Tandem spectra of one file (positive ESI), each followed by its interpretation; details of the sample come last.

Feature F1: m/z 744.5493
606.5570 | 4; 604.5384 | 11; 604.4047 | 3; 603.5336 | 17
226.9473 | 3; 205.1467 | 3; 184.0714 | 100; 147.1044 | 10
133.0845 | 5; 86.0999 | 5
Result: Composition C41H79NO8P+; not identified further. RT 551 s.

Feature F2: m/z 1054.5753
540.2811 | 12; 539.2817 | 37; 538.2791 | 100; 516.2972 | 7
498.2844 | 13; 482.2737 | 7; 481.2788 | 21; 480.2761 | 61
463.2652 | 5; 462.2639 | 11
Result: Composition C52H90N2NaO14S2+; not identified further. What was isolated is the M+1 isotope of that ion. RT 262 s.

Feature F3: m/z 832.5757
832.5743 | 11 C48H83NO8P+ (precursor); 315.0029 | 15; 191.1268 | 17 C9H19O4+; 184.0735 | 100
177.1131 | 15; 161.1196 | 10; 147.1022 | 15 C7H15O3+; 146.9808 | 12
133.0869 | 18; 89.0612 | 13
Result: Likely formula C48H82NO8P ([M+H]+, ion C48H83NO8P+). A better scan would help confirm this. RT 561 s.

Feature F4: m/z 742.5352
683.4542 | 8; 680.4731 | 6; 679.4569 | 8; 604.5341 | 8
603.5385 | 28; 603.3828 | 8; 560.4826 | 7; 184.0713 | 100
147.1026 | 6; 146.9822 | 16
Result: Composition C41H77NO8P+; not identified further. A better scan would help confirm this. RT 528 s.

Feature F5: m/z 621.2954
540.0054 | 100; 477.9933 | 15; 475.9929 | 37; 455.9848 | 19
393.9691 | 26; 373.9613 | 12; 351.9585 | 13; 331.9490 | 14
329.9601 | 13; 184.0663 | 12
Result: Best ion formula, uncertain: C29H50O12P+. A better scan would help confirm this. Much of the strong signal is not assigned to this ion. RT 394 s.

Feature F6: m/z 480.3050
340.2932 | 19; 339.2877 | 100 C21H39O3+; 309.2934 | 12; 308.2912 | 30
265.2502 | 5; 184.0729 | 8; 121.1025 | 6; 104.1066 | 6 C5H14NO+
98.9860 | 14; 95.0872 | 8
Result: Composition C23H47NO7P+; not identified further. Class: Glycerophospholipids. A better scan would help confirm this. RT 403 s.

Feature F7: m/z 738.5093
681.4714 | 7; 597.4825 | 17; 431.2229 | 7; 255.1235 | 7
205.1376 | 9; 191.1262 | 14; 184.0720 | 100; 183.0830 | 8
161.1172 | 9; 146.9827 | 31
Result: By mass alone: 161.1172 C8H17O3+. RT 532 s.

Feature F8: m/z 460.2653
415.2123 | 7 C24H31O6+ (C2H7N lost); 324.0435 | 8; 158.0128 | 6; 135.0789 | 52
120.0877 | 10; 119.0863 | 100 C9H11+; 111.0456 | 9; 107.0868 | 33
91.0544 | 8 C7H7+; 83.0510 | 6
Result: Best ion formula, uncertain: C26H38NO6+. A better scan would help confirm this. RT 361 s.

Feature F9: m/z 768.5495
627.5386 | 28; 625.5334 | 12 C38H74O4P+; 624.5093 | 13 C37H71NO4P+; 338.2664 | 10
185.0752 | 18; 184.0724 | 100; 177.1110 | 16; 146.9819 | 18
145.1011 | 11 C11H13+; 89.0612 | 10
Result: Likely formula C43H78NO8P ([M+H]+, ion C43H79NO8P+). RT 524 s.

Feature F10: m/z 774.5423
731.4916 | 9; 397.2286 | 10; 359.2107 | 10 C21H29NO4+•; 283.1768 | 9
213.1061 | 9; 191.1285 | 20 C9H19O4+; 184.0721 | 100; 177.1125 | 14
164.0071 | 24; 147.1020 | 12 C7H15O3+
Result: Best ion formula, uncertain: C45H77NO7P+. A better scan would help confirm this. RT 567 s.

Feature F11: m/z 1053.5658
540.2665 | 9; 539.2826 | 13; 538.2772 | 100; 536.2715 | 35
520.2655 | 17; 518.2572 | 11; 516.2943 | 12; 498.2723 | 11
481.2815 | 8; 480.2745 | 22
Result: Composition C52H90N2NaO14S2+; not identified further. Much of the strong signal is not assigned to this ion. RT 270 s.

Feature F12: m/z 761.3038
583.2523 | 10; 476.1741 | 10; 475.1726 | 20; 465.0184 | 5
301.1412 | 5; 300.1404 | 31; 299.1378 | 100 C17H19N2O3+; 284.1157 | 5
184.0706 | 16; 135.0023 | 7
Result: Tentatively Bilirubin glucuronide, C=CC1=C(C)C(=Cc2[nH]c(Cc3[nH]c(C=C4NC(=O)C(C)=C4C=C)c(C)c3CCC(=O)O)c(CCC(=O)OC3OC(C(=O)O)C(O)C(O)C3O)c2C)NC1=O or a related isomer (C39H44N4O12, [M+H]+). RT 344 s.
Possible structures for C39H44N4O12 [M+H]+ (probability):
  Bilirubin glucuronide, C=CC1=C(C)C(=Cc2[nH]c(Cc3[nH]c(C=C4NC(=O)C(C)=C4C=C)c(C)c3CCC(=O)O)c(CCC(=O)OC3OC(C(=O)O)C(O)C(O)C3O)c2C)NC1=O, p=0.23
  mono(glucosyluronic acid)bilirubin, C=CC1=C(C)C(=Cc2[nH]c(Cc3[nH]c(C=C4NC(=O)C(C)=C4C=C)c(C)c3CCC(=O)OC3OC(C(=O)O)C(O)C(O)C3O)c(CCC(=O)O)c2C)NC1=O, p=0.21
  C=CC1=C(C)C(=Cc2[nH]c(Cc3[nH]c(C=C4NC(=O)C(C)=C4C=C)c(C)c3CCC(=O)O)c(CCC(=O)OC3C(O)C(O)OC(C(=O)O)C3O)c2C)NC1=O, p=0.03
  C=CC1=C(C)C(=Cc2[nH]c(Cc3[nH]c(C=C4NC(=O)C(C)=C4C=C)c(C)c3CCC(=O)O)c(CCC(=O)OC3C(O)OC(C(=O)O)C(O)C3O)c2C)NC1=O, p=0.03
  not listed, p=0.50

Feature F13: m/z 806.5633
806.5582 | 9; 749.4886 | 9; 747.4706 | 6; 623.4910 | 13
184.0724 | 100; 177.1098 | 11; 146.9812 | 24; 133.0843 | 13
103.0753 | 5 C5H11O2+; 89.0613 | 6
Result: Likely formula C46H80NO8P ([M+H]+, ion C46H81NO8P+). RT 569 s.

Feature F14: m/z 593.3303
593.3279 | 17 C33H45N4O6+ (precursor); 572.2557 | 19; 555.2589 | 7; 554.2498 | 30
536.2264 | 8; 469.2538 | 11 C26H35N3O5+•; 468.2450 | 21; 345.1708 | 21
344.1707 | 100 C19H24N2O4+•; 343.1635 | 78 C19H23N2O4+
Result: Likely formula C33H44N4O6 ([M+H]+, ion C33H45N4O6+). RT 264 s.
Possible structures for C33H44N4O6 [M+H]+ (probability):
  CCC1=C(C)C(=O)NC1CC1=NC(=Cc2[nH]c(CC3NC(=O)C(CC)C3C)c(C)c2CCC(=O)O)C(CCC(=O)O)=C1C (in silico), p=0.12
  CCC=C(C)C(Cc1[nH]c(C=C2N=C(CC3NC(=O)C(C)=C3CC)C(C)=C2CCC(=O)O)c(CCC(=O)O)c1C)NC=O, p=0.04
  not listed, p=0.84

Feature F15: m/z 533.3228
518.2554 | 26; 480.2765 | 33 C26H42NO5S+ (2 H2O + NH3 lost); 478.2614 | 23; 462.2654 | 42 C26H40NO4S+ (H9NO3 lost)
353.2421 | 24 C19H33N2O4+; 337.2505 | 54; 335.2314 | 36 C19H31N2O3+; 208.0613 | 24 C10H10NO4+
148.0029 | 51; 126.0230 | 100
Result: Composition C26H49N2O7S+; not identified further. RT 273 s.

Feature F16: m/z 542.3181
542.3251 | 6 C26H50NNaO7P+ (precursor); 483.2490 | 24 C23H41NaO7P+ (C3H9N lost); 359.2474 | 7; 338.2742 | 9
337.2714 | 54; 184.0741 | 24; 147.9878 | 7; 146.9821 | 100 C2H5NaO4P+
137.1346 | 6; 86.0972 | 12 C5H12N+
Result: Likely formula C26H50NO7P ([M+Na]+, ion C26H50NNaO7P+). RT 378 s.

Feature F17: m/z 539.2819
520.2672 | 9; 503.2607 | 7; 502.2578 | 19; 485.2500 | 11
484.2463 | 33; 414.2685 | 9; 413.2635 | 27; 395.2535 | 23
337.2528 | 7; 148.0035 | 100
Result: Tentatively Taurocholic acid, CC(CCC(=O)NCCS(=O)(=O)O)C1CCC2C3C(O)CC4CC(O)CCC4(C)C3CC(O)C12C or a related isomer (C26H45NO7S, [M+Na]+). What was isolated is the M+1 isotope of that ion. RT 288 s.

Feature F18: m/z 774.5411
731.4899 | 8; 633.5258 | 9 C43H69O3+; 377.2218 | 9 C22H34O3P+; 217.1779 | 9
191.1279 | 16 C9H19O4+; 184.0722 | 100; 164.0088 | 11; 145.1229 | 9 C8H17O2+
133.0883 | 12; 105.0701 | 9 C8H9+
Result: Best ion formula, uncertain: C45H77NO7P+. A better scan would help confirm this. RT 560 s.

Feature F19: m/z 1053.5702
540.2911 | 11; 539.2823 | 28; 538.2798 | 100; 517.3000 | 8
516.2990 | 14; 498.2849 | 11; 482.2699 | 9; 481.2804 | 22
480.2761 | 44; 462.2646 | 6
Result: Best ion formula, uncertain: C52H90N2NaO14S2+. Much of the strong signal is not assigned to this ion. RT 259 s.

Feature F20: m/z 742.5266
603.5326 | 21 C37H72NaO4+; 308.2871 | 10; 306.2833 | 12; 213.1091 | 11 C9H18NaO4+
191.1262 | 10; 184.0735 | 100; 147.1092 | 20; 146.9803 | 39
133.0897 | 26; 103.0760 | 22 C5H11O2+
Result: Best ion formula, uncertain: C39H78NNaO8P+. A better scan would help confirm this. RT 531 s.

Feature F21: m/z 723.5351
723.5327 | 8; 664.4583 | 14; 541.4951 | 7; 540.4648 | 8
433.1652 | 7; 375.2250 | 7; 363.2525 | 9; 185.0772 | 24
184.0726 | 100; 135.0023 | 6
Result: Best ion formula, uncertain: C39H77N2NaO6P+. Another ion of the same compound would help confirm this. RT 479 s.

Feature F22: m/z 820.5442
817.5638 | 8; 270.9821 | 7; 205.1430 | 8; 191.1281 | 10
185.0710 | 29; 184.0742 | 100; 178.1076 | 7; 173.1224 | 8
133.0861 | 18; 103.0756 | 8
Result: Best ion formula, uncertain: C46H79NO9P+. RT 537 s.

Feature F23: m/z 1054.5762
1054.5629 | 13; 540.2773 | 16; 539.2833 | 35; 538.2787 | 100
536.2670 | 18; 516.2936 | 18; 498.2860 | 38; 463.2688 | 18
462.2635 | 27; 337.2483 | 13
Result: Composition C52H90N2NaO14S2+; not identified further. What was isolated is the M+1 isotope of that ion. RT 280 s.

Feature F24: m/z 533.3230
480.2764 | 33 C26H42NO5S+ (2 H2O + NH3 lost); 462.2664 | 78 C26H40NO4S+ (H9NO3 lost); 355.2596 | 25 C19H35N2O4+; 337.2530 | 76
319.2402 | 32; 208.0632 | 30 C7H14NO4S+; 199.1468 | 22 C15H19+; 161.1321 | 23 C12H17+
159.1160 | 27 C12H15+; 126.0227 | 100 C2H8NO3S+
Result: [M+NH4]+ of C26H45NO7S; best candidate, uncertain: taurohyocholic acid, CC(CCC(=O)NCCS(=O)(=O)O)C1CCC2C3C(O)C(O)C4CC(O)CCC4(C)C3CCC12C. Class: Steroids and steroid derivatives. RT 257 s.
Possible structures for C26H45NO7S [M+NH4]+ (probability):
  taurohyocholic acid, CC(CCC(=O)NCCS(=O)(=O)O)C1CCC2C3C(O)C(O)C4CC(O)CCC4(C)C3CCC12C, p=0.67
  CC(CCC(=O)NCCS(=O)(=O)O)C1CCC2C3(O)CCC4CC(O)CCC4(C)C3CC(O)C12C, p=0.05
  not listed, p=0.28

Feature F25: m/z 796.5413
235.1503 | 11; 221.1375 | 8; 216.1287 | 9; 205.1438 | 19 C10H21O4+
184.0732 | 100; 177.1099 | 10; 161.1181 | 8; 147.1017 | 13 C7H15O3+
135.0034 | 11; 133.0864 | 16
Result: Best ion formula, uncertain: C44H79NO9P+. RT 556 s.

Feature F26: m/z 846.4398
437.1910 | 100 C33H25O+; 416.2144 | 14; 415.2088 | 83 C24H31O6+; 321.1611 | 4
281.1392 | 18 C15H21O5+; 135.0809 | 19 C9H11O+; 133.0643 | 5 C9H9O+; 129.0512 | 4
119.0863 | 48 C9H11+; 107.0901 | 5
Result: Best ion formula, uncertain: C48H64NO12+. Another ion of the same compound would help confirm this. RT 363 s.

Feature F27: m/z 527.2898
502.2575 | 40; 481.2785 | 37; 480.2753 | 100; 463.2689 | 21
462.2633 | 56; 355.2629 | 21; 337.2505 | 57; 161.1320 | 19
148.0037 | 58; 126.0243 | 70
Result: By mass alone: 161.1320 C12H17+. RT 263 s.

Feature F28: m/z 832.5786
762.5254 | 8 C47H73NO5P+ (CH10O3 lost); 205.1481 | 12; 194.1182 | 9 C11H16NO2+; 191.1255 | 30
184.0753 | 100; 177.1136 | 12; 147.1019 | 15 C7H15O3+; 146.9844 | 14 C4H4O4P+
133.0862 | 21; 89.0581 | 9
Result: Likely formula C48H82NO8P ([M+H]+, ion C48H83NO8P+). RT 559 s.

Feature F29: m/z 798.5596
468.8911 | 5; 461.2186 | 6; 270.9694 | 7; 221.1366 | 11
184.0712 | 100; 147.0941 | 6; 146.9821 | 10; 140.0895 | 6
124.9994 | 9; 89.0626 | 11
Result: Composition C44H81NO9P+; not identified further. RT 518 s.

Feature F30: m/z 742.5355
742.5340 | 19 C41H77NO8P+ (precursor); 683.4580 | 24; 603.5382 | 38; 559.4683 | 11 C36H63O4+
265.2440 | 10; 205.1432 | 10 C10H21O4+; 184.0725 | 100; 177.1103 | 13
146.9832 | 27 C4H4O4P+; 133.0822 | 10
Result: Composition C41H77NO8P+; not identified further. A better scan would help confirm this. RT 527 s.

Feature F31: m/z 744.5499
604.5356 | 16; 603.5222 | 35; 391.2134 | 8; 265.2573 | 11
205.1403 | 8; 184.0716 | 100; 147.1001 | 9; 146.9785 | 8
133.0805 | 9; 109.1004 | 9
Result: Composition C41H79NO8P+; not identified further. A better scan would help confirm this. RT 508 s.

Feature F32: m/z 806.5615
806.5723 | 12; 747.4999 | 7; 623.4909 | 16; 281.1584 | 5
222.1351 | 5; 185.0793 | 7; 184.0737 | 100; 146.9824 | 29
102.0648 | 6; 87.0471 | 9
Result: Likely formula C46H80NO8P ([M+H]+, ion C46H81NO8P+). Class: Glycerophospholipids. RT 482 s.

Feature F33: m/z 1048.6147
1031.5929 | 29 C52H91N2O14S2+ (NH3 lost); 538.2789 | 31; 533.3226 | 21; 517.2993 | 21
516.3002 | 78; 499.2921 | 29; 498.2875 | 100; 480.2759 | 68
463.2655 | 20; 462.2634 | 61
Result: Best ion formula, uncertain: C52H94N3O14S2+. Another ion of the same compound would help confirm this. RT 281 s.

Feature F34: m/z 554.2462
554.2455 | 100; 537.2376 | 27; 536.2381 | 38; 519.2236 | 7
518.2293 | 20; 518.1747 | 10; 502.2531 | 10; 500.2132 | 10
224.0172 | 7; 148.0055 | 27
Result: Losses from the precursor: H2O to 536.2381, 2 H2O to 518.2293. RT 256 s.

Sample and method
Source: Mus musculus
Acquired on: maXis 4G
Material: gallbladder
Treatment: vehicle
Extract: methanol-water (7:3)
Data set: Bile acids gavage experiment
MassIVE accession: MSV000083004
